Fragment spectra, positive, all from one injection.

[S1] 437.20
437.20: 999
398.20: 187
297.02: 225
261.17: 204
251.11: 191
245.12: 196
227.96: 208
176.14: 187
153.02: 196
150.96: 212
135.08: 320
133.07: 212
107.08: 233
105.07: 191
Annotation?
Tentative composition C24H30NaO6+. Another ion of the same compound would help confirm this. RT 5.5 min.

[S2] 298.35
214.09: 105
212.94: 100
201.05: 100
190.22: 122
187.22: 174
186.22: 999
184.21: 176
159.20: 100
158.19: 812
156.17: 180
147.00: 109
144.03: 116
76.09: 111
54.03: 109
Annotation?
Tentative composition C20H44N+. This scan alone may not settle the call. RT 5.7 min.

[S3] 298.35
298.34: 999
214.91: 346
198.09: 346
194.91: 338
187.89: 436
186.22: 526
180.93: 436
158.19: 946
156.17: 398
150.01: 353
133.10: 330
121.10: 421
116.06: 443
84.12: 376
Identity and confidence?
Tentative composition C20H44N+. This scan alone may not settle the call. RT 5.7 min.

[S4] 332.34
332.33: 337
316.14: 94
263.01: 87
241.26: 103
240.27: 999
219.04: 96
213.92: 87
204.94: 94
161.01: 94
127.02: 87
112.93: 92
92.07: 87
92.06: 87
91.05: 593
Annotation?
[M]+ of C23H42N; a weak lead is Benzyl-dimethyl-tetradecylammonium, CCCCCCCCCCCCCC[N+](C)(C)Cc1ccccc1 or something close to it. This scan alone may not settle the call. RT 5.9 min.
Chance of each structure: Benzyl-dimethyl-tetradecylammonium, CCCCCCCCCCCCCC[N+](C)(C)Cc1ccccc1 as [M]+ (53%); N-benzylhexadecan-1-amine, CCCCCCCCCCCCCCCCNCc1ccccc1 as [M+H]+ (7%); Piptamine(antibiotic), CCCCCCCCCCCCCCCN(C)Cc1ccccc1 as [M+H]+ (6%); none of these (34%)

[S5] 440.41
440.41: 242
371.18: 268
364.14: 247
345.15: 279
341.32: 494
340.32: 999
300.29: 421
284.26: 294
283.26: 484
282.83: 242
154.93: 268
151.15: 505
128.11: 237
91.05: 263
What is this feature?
The ion is C27H54NO3+. This scan alone may not settle the call. RT 6.0 min.

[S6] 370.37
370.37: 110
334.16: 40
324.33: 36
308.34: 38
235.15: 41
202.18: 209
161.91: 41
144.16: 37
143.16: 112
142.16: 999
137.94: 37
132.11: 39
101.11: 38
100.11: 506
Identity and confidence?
Tentative composition C23H48NO2+. This scan alone may not settle the call. RT 6.0 min.

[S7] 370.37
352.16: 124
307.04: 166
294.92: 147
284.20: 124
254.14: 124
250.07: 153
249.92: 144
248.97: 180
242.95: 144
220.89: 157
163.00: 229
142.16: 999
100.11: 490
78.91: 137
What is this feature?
Tentative composition C23H48NO2+. This scan alone may not settle the call. RT 6.0 min.

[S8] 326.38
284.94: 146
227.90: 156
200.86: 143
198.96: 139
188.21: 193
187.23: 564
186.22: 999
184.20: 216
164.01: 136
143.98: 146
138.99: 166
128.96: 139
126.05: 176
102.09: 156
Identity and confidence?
[M]+ of C22H48N; a weak lead is Didecyl-dimethylammonium, CCCCCCCCCC[N+](C)(C)CCCCCCCCCC or something close to it. RT 6.1 min.

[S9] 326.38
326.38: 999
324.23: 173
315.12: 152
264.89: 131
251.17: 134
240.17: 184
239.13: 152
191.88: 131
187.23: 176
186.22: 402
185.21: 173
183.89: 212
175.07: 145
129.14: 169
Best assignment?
Tentative composition C22H48N+. This scan alone may not settle the call. RT 6.1 min.

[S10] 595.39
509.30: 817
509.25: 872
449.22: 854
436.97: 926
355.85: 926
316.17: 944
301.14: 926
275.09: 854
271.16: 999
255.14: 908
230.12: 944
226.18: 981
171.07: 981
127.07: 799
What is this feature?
Tentative composition C33H55O9+. This scan alone may not settle the call. RT 6.1 min.

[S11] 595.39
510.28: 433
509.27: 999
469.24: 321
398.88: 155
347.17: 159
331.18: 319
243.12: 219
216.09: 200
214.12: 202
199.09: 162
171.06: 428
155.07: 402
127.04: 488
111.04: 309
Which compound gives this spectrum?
[M+H]+ of C33H54O9; a weak lead is CC(C)CCC(O)C(C)C1C(OC2OC(CO)C(O)C(O)C2O)CC2C3CC=C4CC(O)CCC4(C)C3CC(=O)C21C or something close to it. This scan alone may not settle the call. RT 6.2 min.
Chance of each structure for C33H54O9 [M+H]+: CC(C)CCC(O)C(C)C1C(OC2OC(CO)C(O)C(O)C2O)CC2C3CC=C4CC(O)CCC4(C)C3CC(=O)C21C (32%); none of these (68%)

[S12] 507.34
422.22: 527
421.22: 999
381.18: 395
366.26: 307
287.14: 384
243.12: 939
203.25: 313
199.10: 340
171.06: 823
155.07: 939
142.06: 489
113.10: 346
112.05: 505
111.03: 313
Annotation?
Tentative composition C29H47O7+. RT 6.2 min.

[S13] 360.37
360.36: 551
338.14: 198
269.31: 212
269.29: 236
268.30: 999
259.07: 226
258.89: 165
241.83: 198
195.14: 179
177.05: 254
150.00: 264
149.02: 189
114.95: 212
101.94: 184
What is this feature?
[M]+ of C25H46N; a weak lead is Cetalkonium, CCCCCCCCCCCCCCCC[N+](C)(C)Cc1ccccc1 or something close to it. RT 6.3 min.

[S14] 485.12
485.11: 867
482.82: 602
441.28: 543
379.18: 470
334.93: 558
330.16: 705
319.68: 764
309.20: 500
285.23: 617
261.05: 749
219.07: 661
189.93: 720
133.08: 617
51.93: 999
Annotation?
Tentative composition C23H21F3N2NaO3S+. Another ion of the same compound would help confirm this. RT 6.7 min.

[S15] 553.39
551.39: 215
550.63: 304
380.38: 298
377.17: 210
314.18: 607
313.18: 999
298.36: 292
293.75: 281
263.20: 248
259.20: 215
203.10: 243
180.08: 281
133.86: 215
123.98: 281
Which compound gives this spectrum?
Tentative composition C30H58NaO5S+. Another ion of the same compound would help confirm this. RT 6.8 min.

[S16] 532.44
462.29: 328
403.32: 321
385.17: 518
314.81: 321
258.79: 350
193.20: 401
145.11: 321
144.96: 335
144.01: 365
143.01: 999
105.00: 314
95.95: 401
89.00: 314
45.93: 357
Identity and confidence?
Tentative composition C30H62NO4S+. Another ion of the same compound would help confirm this. RT 7.3 min.

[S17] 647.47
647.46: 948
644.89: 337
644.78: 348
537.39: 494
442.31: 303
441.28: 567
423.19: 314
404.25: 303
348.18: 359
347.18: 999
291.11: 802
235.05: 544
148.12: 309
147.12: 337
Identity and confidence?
Tentative composition C42H64O3P+. This scan alone may not settle the call. RT 7.5 min.

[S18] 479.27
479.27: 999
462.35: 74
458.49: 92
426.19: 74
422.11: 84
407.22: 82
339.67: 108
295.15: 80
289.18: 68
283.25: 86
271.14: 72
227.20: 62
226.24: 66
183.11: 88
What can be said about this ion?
Tentative composition C28H41NaO3P+. Another ion of the same compound would help confirm this. RT 7.6 min.

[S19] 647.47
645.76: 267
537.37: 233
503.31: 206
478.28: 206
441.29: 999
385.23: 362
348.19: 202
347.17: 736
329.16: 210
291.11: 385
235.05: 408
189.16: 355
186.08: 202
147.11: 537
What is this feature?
Tentative composition C42H64O3P+. This scan alone may not settle the call. RT 7.6 min.

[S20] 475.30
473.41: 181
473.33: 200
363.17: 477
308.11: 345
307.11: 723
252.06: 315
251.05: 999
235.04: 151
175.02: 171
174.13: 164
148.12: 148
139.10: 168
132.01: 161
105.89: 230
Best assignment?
Tentative composition C28H44O4P+. This scan alone may not settle the call. RT 7.7 min.

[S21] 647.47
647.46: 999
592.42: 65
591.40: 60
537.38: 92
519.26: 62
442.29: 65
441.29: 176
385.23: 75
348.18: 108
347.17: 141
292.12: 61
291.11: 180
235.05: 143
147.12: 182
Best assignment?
Ion C42H64O3P+, likely [M+H]+ of C42H63O3P; structure open. This scan alone may not settle the call. RT 7.7 min.
Chance of each structure for C42H63O3P [M+H]+: Irgafos 168, CC(C)(C)c1ccc(OP(Oc2ccc(C(C)(C)C)cc2C(C)(C)C)Oc2ccc(C(C)(C)C)cc2C(C)(C)C)c(C(C)(C)C)c1 (30%); tris(3,5-ditert-butylphenyl) phosphite, CC(C)(C)c1cc(OP(Oc2cc(C(C)(C)C)cc(C(C)(C)C)c2)Oc2cc(C(C)(C)C)cc(C(C)(C)C)c2)cc(C(C)(C)C)c1 (6%); none of these (64%)

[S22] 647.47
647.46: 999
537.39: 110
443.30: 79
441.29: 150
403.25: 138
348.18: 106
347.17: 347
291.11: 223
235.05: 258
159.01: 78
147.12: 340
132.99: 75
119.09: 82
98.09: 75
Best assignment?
Tentative composition C42H64O3P+. This scan alone may not settle the call. RT 7.7 min.

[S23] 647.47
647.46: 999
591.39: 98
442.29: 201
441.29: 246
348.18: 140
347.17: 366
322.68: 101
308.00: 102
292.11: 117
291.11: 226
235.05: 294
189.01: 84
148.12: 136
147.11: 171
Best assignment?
Tentative composition C42H64O3P+. This scan alone may not settle the call. RT 7.7 min.

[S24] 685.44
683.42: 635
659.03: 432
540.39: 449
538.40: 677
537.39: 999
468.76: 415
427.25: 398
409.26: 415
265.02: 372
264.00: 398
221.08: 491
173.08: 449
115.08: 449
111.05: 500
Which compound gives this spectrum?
Tentative composition C42H63NaO4P+. Another ion of the same compound would help confirm this. RT 7.9 min.

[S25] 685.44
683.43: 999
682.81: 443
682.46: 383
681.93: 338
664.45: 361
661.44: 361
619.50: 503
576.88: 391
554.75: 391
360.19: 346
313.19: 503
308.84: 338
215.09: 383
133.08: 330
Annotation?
The ion is C42H63NaO4P+. Another ion of the same compound would help confirm this. RT 8.0 min.

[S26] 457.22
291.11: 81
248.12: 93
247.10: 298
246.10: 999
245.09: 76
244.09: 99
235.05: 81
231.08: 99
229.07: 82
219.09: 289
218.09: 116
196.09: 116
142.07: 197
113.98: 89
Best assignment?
[M+H]+ of C29H24N6; best candidate, uncertain: Sudan Black B, CC1(C)Nc2cccc3c(N=Nc4ccc(N=Nc5ccccc5)c5ccccc45)ccc(c23)N1. This scan alone may not settle the call. RT 8.0 min.
Chance of each structure for C29H24N6 [M+H]+: Sudan Black B, CC1(C)Nc2cccc3c(N=Nc4ccc(N=Nc5ccccc5)c5ccccc45)ccc(c23)N1 (57%); CC1(C)Nc2cccc3ccc(N=Nc4ccc(N=Nc5ccccc5)c5ccccc45)c(c23)N1 (5%); none of these (38%)

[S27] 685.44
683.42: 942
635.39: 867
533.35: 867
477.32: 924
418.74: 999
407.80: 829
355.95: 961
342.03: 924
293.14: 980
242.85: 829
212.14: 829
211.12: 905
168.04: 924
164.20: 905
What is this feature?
Tentative composition C42H63NaO4P+. Another ion of the same compound would help confirm this. RT 8.0 min.

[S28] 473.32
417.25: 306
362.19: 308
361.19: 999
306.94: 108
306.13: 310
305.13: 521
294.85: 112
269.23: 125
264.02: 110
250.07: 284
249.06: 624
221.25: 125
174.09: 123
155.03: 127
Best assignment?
Tentative composition C29H46O3P+. This scan alone may not settle the call. RT 8.0 min.
Chance of each structure for C29H45O3P [M+H]+: CC(C)(C)c1ccc(OP(C)(=O)Oc2ccc(C(C)(C)C)cc2C(C)(C)C)c(C(C)(C)C)c1 (16%); bis(2,4-ditert-butylphenyl) methyl phosphite, COP(Oc1ccc(C(C)(C)C)cc1C(C)(C)C)Oc1ccc(C(C)(C)C)cc1C(C)(C)C (9%); Cc1cc(C(C)(C)C)c(OP(O)Oc2ccc(C(C)(C)C)cc2C(C)(C)C)c(C(C)(C)C)c1 (7%); none of these (68%)

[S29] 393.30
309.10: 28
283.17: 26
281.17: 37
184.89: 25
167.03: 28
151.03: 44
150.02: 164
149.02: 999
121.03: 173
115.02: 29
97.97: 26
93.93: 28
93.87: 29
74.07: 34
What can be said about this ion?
Tentative composition C22H42NaO4+. This scan alone may not settle the call. RT 8.0 min.

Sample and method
Instrument: maXis
Preparation in this study: Stock compounds (10 mM DMSO) pooled per row into methanol, diluted to 10 µM; Kinetex C18 column, 7 min water-acetonitrile gradient with 0.1% formic acid; Bruker maXis qTOF, positive ESI, data-dependent MS/MS.
Dose: 10 µM
Run type: standard
Extract: methanol
Title: NIH Pharmacologically Active Library
